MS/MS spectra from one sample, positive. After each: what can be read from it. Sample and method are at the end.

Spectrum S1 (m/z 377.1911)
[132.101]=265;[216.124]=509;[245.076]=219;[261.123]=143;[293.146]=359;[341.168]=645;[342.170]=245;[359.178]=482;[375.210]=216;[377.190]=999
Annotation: Neutral losses: H2O to 359.178, 2 H2O to 341.168. No formula scored well. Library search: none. Elutes at 1.0 min.

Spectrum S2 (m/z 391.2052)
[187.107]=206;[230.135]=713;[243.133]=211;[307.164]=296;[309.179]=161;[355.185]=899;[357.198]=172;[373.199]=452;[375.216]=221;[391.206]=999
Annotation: Ion C17H31N2O8+, likely [M+H]+ of C17H30N2O8; structure open. Class: Carboxylic acids and derivatives. Confidence 0.89. Elutes at 1.5 min.
Peak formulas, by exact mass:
187.107 C8H15N2O3+
243.133 C11H19N2O4+
307.164 C16H23N2O4+
309.179 C16H25N2O4+
355.185 C17H27N2O6+
373.199 C17H29N2O7+

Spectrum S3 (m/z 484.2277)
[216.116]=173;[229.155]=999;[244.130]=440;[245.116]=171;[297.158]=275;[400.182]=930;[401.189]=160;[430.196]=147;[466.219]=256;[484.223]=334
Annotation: Neutral losses: H2O to 466.219, 3 H2O to 430.196. Tentative formulas, best first: C22H34N3O9+ (96% of fragment height). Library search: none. Elutes at 1.8 min.

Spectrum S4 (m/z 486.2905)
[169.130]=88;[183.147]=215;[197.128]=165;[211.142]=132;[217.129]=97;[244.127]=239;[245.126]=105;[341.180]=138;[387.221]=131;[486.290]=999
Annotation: Best ion formula, uncertain: C22H40N5O7+. Confidence 0.81. Elutes at 2.2 min.
Peak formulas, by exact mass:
197.128 C10H17N2O2+
217.129 C8H17N4O3+
341.180 C15H25N4O5+
387.221 C17H31N4O6+
486.290 C22H40N5O7+ precursor

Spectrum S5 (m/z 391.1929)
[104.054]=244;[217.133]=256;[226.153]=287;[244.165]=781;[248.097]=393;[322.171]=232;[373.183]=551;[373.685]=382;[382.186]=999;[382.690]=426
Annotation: Neutral losses: H2O to 373.183. No formula scored well. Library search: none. Elutes at 2.3 min.

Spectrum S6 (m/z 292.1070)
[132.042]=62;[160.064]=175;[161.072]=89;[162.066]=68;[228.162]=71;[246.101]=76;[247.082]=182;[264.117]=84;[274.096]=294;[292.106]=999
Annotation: Best ion formula, uncertain: C17H14N3O2+. Elutes at 3.5 min.

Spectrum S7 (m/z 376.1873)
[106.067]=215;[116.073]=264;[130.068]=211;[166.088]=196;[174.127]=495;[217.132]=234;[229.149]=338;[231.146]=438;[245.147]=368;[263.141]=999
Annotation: No formula scored well. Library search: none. Elutes at 3.6 min.

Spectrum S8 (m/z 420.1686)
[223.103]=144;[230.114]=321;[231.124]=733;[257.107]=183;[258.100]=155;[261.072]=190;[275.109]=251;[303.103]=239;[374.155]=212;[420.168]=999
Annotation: No formula scored well. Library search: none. Elutes at 4.3 min.

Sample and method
Mass spectrometer: maXis
Run type: medium control
Material: bacterial culture supernatant extract
Medium: Tryptic Soy Broth
Extract: methanol
Setting: healthy human skin isolate
Data set: Staphylococcus healthy skin isolates
MassIVE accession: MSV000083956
